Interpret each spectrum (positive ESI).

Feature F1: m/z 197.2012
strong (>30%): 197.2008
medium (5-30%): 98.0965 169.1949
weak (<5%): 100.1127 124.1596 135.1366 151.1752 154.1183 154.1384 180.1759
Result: Likely formula C12H24N2 ([M+H]+, ion C12H25N2+). Elutes at 3.2 min.

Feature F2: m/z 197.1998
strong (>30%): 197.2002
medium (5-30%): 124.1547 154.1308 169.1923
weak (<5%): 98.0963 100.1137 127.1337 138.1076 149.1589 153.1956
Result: Best ion formula, uncertain: C12H25N2+. This scan alone may not settle the call. Elutes at 3.3 min.

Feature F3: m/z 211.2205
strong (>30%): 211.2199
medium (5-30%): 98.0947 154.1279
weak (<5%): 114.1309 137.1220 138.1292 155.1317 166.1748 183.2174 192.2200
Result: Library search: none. Formula: undetermined. Elutes at 3.3 min.

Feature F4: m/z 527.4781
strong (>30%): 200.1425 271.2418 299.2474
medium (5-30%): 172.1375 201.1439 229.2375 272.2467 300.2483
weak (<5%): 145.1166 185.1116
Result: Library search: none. Ranked ion formulas (unconfirmed): C31H63N2O4+ (57% of fragment height). Elutes at 3.3 min.

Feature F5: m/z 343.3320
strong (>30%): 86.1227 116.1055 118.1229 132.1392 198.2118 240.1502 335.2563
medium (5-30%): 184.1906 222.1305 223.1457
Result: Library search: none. Formula: undetermined. By mass alone: 132.1392 C7H18NO+, 118.1229 C6H16NO+. Elutes at 3.5 min.

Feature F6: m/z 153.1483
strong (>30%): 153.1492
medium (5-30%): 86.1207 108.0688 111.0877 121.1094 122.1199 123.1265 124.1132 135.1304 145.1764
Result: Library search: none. Formula: undetermined. Elutes at 3.6 min.

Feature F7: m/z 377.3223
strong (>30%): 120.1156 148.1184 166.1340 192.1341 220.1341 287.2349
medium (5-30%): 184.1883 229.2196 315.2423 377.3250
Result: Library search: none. Formula: undetermined. Elutes at 3.6 min.

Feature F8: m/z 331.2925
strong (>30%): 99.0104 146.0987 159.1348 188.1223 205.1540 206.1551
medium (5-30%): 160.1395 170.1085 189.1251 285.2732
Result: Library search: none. Formula: undetermined. Elutes at 3.7 min.

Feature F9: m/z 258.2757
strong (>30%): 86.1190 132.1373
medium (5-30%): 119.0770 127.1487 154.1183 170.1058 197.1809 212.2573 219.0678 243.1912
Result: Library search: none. Formula: undetermined. By mass alone: 132.1373 C7H18NO+. Elutes at 3.7 min.

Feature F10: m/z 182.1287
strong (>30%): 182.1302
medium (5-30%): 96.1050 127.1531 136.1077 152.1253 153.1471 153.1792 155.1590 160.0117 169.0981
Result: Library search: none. Formula: undetermined. Elutes at 3.7 min.

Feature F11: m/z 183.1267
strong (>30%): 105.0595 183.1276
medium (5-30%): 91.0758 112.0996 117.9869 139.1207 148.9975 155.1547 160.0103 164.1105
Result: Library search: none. Formula: undetermined. Elutes at 3.8 min.

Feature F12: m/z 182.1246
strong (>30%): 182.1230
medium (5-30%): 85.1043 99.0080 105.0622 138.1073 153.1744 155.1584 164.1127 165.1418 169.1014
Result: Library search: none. Formula: undetermined. Mass differences fit H2O to 164.1127. Elutes at 3.9 min.

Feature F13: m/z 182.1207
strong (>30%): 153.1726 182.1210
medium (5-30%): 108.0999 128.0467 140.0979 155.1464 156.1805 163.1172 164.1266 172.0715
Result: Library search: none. Formula: undetermined. Elutes at 4.0 min.

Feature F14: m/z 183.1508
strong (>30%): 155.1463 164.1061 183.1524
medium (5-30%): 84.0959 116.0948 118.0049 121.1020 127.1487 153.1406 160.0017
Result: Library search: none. Formula: undetermined. Mass differences fit CH2O to 153.1406. By mass alone: 127.1487 C9H19+, 121.1020 C9H13+. Elutes at 4.0 min.

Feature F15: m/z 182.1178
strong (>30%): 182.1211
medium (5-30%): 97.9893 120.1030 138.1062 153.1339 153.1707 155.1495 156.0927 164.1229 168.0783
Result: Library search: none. Formula: undetermined. By mass alone: 120.1030 C5H14NO2+. Elutes at 4.0 min.

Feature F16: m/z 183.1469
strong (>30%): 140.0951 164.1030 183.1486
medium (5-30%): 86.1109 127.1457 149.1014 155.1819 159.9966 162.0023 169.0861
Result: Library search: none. Formula: undetermined. Elutes at 4.1 min.

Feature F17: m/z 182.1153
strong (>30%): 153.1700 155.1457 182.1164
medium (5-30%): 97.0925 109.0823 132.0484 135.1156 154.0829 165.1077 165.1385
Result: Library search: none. Formula: undetermined. Mass differences fit C2H4 to 154.0829. Elutes at 4.2 min.

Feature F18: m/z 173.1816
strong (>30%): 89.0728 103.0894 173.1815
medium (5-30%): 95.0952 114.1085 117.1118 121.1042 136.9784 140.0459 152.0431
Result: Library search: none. Formula: undetermined. Mass differences fit C3H9N to 114.1085. Elutes at 4.3 min.

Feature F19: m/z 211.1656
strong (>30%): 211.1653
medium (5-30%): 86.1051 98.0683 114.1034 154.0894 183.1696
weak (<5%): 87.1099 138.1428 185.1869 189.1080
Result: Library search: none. Formula: undetermined. Mass differences fit CO to 183.1696. Elutes at 4.6 min.

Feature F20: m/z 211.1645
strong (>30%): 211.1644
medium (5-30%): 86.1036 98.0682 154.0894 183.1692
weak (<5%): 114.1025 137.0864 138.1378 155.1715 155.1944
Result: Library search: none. Formula: undetermined. Mass differences fit CO to 183.1692. Elutes at 4.6 min.

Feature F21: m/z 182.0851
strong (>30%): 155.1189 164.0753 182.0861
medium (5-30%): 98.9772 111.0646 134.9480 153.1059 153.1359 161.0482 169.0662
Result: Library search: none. Formula: undetermined. Mass differences fit H2O to 164.0753. Elutes at 4.9 min.

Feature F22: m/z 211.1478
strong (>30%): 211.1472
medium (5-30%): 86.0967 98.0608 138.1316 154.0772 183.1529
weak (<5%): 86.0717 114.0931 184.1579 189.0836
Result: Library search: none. Formula: undetermined. Mass differences fit CO to 183.1529. Elutes at 5.0 min.

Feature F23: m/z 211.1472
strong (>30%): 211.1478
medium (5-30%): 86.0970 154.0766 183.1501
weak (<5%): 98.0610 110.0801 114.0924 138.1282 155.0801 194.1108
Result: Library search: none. Formula: undetermined. By mass alone: 114.0924 C6H12NO+, 98.0610 C5H8NO+. Elutes at 5.0 min.

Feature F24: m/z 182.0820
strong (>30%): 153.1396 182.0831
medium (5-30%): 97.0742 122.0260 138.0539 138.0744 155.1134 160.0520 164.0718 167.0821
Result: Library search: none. Formula: undetermined. Mass differences fit H2O to 164.0718. Elutes at 5.0 min.

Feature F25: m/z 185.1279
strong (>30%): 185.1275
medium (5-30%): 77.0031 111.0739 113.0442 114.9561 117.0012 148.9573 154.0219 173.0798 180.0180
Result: Best ion formula, uncertain: C9H17N2O2+. This scan alone may not settle the call. Elutes at 5.1 min.

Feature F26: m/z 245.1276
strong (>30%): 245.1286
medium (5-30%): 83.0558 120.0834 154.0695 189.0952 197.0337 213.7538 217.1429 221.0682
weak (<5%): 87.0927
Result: Best ion formula, uncertain: C14H17N2O2+. Elutes at 5.2 min.

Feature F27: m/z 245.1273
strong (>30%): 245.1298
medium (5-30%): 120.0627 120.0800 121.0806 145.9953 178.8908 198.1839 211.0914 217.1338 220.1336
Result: Best ion formula, uncertain: C14H17N2O2+. This scan alone may not settle the call. Elutes at 5.2 min.

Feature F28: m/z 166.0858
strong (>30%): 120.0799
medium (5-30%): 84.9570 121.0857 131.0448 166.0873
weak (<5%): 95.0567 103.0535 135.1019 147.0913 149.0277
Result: [M+H]+ of C9H11NO2, probably Phenylalanine, NC(Cc1ccccc1)C(=O)O. This scan alone may not settle the call. Elutes at 5.3 min.
Structure candidates for C9H11NO2 [M+H]+, most likely first: 0.82 Phenylalanine, NC(Cc1ccccc1)C(=O)O; 0.18 not listed
Assigned peaks: 166.0873: C9H12NO2+ precursor; 120.0799: C8H10N+ phenylalanine immonium; 103.0535: C8H7+ (loss of CH5NO2)

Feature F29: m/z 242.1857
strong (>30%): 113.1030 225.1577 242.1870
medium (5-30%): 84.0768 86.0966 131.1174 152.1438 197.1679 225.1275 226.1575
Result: Best ion formula, uncertain: C12H24N3O2+. This scan alone may not settle the call. Elutes at 5.3 min.

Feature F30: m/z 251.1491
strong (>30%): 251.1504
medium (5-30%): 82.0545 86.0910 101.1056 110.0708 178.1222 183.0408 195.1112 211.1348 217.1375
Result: Best ion formula, uncertain: C12H19N4O2+. This scan alone may not settle the call. Elutes at 5.3 min.

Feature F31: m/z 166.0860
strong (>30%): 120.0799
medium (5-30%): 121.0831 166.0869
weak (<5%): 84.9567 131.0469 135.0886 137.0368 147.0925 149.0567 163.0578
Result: [M+H]+ of C9H11NO2, probably Phenylalanine, NC(Cc1ccccc1)C(=O)O. This scan alone may not settle the call. Elutes at 5.3 min.
Structure candidates for C9H11NO2 [M+H]+, most likely first: 0.70 Phenylalanine, NC(Cc1ccccc1)C(=O)O; 0.30 not listed
Assigned peaks: 166.0869: C9H12NO2+ precursor; 120.0799: C8H10N+ phenylalanine immonium

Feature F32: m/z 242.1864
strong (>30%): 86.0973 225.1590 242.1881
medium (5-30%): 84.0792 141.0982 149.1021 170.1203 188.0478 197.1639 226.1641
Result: Best ion formula, uncertain: C12H24N3O2+. Elutes at 5.3 min.

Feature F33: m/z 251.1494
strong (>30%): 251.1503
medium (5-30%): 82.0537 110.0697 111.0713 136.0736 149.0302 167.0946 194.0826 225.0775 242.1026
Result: Best ion formula, uncertain: C12H19N4O2+. This scan alone may not settle the call. Elutes at 5.3 min.

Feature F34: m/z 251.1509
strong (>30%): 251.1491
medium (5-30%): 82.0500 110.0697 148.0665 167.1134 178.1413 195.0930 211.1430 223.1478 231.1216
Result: Best ion formula, uncertain: C12H19N4O2+. This scan alone may not settle the call. Elutes at 5.3 min.

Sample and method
Organism or sample type: Escherichia coli
Acquired on: maXis 4G
Preparation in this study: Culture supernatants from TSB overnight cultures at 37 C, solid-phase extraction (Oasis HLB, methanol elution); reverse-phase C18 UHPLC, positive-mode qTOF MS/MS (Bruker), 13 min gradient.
Medium: tryptic soy broth
Extract: solid-phase extraction, methanol eluate
Material: culture supernatant
Project: AMG Bloom Attack
Keywords: bacteria, cultures, bloom
